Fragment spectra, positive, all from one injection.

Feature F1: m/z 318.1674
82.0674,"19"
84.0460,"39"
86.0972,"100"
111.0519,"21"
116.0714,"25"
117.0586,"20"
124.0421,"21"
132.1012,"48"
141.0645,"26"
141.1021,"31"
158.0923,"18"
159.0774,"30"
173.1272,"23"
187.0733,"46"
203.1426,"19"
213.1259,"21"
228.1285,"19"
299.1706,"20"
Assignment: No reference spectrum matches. Formula: undetermined. Fragments with one fitting formula: 159.0774 C6H11N2O3+, 116.0714 C5H10NO2+, 86.0972 C5H12N+. Elutes at 62 s.

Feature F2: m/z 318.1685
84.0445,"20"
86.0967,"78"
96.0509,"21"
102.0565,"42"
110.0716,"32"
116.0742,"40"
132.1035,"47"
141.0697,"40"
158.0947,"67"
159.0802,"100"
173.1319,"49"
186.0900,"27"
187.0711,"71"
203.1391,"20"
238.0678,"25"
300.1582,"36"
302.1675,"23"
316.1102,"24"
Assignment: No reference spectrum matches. Formula: undetermined. Neutral losses: H2O to 300.1582. Fragments with one fitting formula: 141.0697 C11H9+, 132.1035 C6H14NO2+, 110.0716 C5H8N3+, 102.0565 C4H8NO2+, 86.0967 C5H12N+, 84.0445 C4H6NO+. Elutes at 60 s.

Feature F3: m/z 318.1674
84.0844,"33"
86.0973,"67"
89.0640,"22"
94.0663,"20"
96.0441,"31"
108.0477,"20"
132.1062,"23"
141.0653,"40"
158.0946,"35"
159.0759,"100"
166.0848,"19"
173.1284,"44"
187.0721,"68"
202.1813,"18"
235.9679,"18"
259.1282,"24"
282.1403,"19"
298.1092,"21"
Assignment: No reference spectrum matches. Formula: undetermined. Fragments with one fitting formula: 94.0663 C6H8N+, 86.0973 C5H12N+. Elutes at 58 s.

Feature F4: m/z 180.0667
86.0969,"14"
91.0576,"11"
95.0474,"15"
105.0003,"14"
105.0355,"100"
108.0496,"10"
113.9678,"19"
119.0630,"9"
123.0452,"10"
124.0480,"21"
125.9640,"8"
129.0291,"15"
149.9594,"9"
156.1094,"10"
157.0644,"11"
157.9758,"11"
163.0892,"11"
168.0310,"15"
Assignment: Ion formula C9H10NO3+; adduct and structure open. A better scan would help confirm this. Much of the strong signal is not assigned to this ion. Elutes at 61 s.

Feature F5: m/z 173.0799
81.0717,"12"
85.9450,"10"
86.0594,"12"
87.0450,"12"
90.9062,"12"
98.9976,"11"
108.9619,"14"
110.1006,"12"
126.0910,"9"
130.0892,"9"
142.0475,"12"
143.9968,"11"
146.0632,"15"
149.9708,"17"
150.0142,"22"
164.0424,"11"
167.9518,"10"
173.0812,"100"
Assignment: Possibly a dimer of the ion at 87.0450. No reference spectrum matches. Formula: undetermined. Fragments with one fitting formula: 87.0450 C4H7O2+. Elutes at 63 s.

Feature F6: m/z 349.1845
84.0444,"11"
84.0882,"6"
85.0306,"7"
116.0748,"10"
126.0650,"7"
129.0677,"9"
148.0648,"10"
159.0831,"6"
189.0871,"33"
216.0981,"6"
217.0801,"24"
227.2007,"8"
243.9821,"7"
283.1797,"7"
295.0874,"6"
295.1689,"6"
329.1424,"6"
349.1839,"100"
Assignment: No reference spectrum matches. Formula: undetermined. Fragments with one fitting formula: 84.0444 C4H6NO+. Elutes at 58 s.

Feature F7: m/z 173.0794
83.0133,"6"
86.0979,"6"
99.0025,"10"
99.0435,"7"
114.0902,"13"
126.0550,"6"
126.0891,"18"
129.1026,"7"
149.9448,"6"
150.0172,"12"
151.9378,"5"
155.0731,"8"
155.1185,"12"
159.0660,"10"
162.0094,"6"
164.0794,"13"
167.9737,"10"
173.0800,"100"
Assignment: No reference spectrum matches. Formula: undetermined. Fragments with one fitting formula: 83.0133 C4H3O2+. Elutes at 55 s.

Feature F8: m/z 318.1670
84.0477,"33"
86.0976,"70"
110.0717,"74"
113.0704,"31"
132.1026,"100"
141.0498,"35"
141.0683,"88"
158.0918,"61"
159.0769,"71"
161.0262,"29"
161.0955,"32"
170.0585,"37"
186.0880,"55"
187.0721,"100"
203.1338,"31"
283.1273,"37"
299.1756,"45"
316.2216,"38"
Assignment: Best ion formula, uncertain: C13H24N3O6+. Elutes at 61 s.

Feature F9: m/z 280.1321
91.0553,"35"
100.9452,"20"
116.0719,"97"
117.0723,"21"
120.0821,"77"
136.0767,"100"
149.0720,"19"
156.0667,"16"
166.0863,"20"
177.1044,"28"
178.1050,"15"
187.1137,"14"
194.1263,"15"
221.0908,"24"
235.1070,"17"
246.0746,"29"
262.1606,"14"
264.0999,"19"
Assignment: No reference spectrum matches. Formula candidates: C11H23NO5P+, score 0.27. Fragments with one fitting formula: 156.0667 C7H10NO3+, 136.0767 C8H10NO+, 120.0821 C8H10N+, 116.0719 C5H10NO2+, 91.0553 C7H7+. Elutes at 64 s.

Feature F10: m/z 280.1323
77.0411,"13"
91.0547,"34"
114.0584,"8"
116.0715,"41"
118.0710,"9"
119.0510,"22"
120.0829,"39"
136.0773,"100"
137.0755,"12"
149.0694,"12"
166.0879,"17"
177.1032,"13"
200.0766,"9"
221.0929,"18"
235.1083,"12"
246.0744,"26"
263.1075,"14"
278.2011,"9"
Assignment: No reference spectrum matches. Formula: undetermined. Neutral losses: NH3 to 263.1075. Fragments with one fitting formula: 166.0879 C9H12NO2+, 136.0773 C8H10NO+, 116.0715 C5H10NO2+, 91.0547 C7H7+. Elutes at 63 s.

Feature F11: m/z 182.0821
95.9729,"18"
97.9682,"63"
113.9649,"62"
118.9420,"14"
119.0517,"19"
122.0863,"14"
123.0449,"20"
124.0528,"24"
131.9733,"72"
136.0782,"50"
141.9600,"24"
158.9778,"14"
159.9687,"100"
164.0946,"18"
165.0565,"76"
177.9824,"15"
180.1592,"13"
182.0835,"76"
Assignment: Best ion formula, uncertain: C9H12NO3+. Much of the strong signal is not assigned to this ion. Elutes at 57 s.

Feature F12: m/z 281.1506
86.0977,"5" = C5H12N+
87.0538,"6"
89.0617,"8"
91.0559,"11"
92.0582,"4"
116.0724,"15"
118.0883,"7"
119.0502,"11" = C8H7O+
120.0836,"5"
121.0761,"3"
133.0873,"5"
136.0768,"100" = C8H10NO+
137.0799,"10"
152.0594,"4"
166.0853,"6"
235.1432,"10"
264.1127,"3"
281.1519,"21" = precursor
Assignment: Tentatively Tyrosyl-Valine, CC(C)C(NC(=O)C(N)Cc1ccc(O)cc1)C(=O)O or a related isomer (C14H20N2O4, [M+H]+). Estimated probability 0.69. Elutes at 55 s.
Candidates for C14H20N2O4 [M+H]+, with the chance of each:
- Tyrosyl-Valine, CC(C)C(NC(=O)C(N)Cc1ccc(O)cc1)C(=O)O (39%)
- none of these (61%)

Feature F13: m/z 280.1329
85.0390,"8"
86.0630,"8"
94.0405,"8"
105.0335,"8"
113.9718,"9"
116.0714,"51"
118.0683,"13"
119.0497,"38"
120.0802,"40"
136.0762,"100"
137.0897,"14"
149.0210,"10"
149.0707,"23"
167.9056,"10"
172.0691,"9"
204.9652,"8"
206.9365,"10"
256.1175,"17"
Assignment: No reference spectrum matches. Formula: undetermined. Fragments with one fitting formula: 116.0714 C5H10NO2+. Elutes at 61 s.

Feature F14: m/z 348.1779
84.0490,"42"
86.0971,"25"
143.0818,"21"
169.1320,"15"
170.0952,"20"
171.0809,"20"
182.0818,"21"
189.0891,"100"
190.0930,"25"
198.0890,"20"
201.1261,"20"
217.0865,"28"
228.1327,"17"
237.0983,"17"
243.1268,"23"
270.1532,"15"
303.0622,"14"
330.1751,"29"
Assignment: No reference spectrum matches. Formula: undetermined. Fragments with one fitting formula: 143.0818 C6H11N2O2+, 86.0971 C5H12N+. Elutes at 63 s.

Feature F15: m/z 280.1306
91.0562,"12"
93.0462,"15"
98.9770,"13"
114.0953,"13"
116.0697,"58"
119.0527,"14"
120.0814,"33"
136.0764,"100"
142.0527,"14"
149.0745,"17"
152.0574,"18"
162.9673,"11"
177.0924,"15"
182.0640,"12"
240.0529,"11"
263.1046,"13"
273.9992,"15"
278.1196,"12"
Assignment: Likely formula C13H17N3O4 ([M+H]+, ion C13H18N3O4+). Elutes at 62 s.

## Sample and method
Species: Homo sapiens
Instrument: maXis
Study design: Fecal samples from American Gut participants were profiled by untargeted LC-MS/MS to demonstrate feature-based molecular networking. Participants are grouped by how many types of plants they eat per week, and other lifestyle factors are recorded.
Preparation in this study: Fecal extracts analysed by untargeted LC-MS/MS on a Bruker maXis qTOF mass spectrometer.
Sample: method: maXis qTOF LC-MS/MS; material: feces; plant types per week: fewer than 5
Project: Feature-Based Molecular Networking Workshop - American Gut subset with metadata for plant consumption
Repository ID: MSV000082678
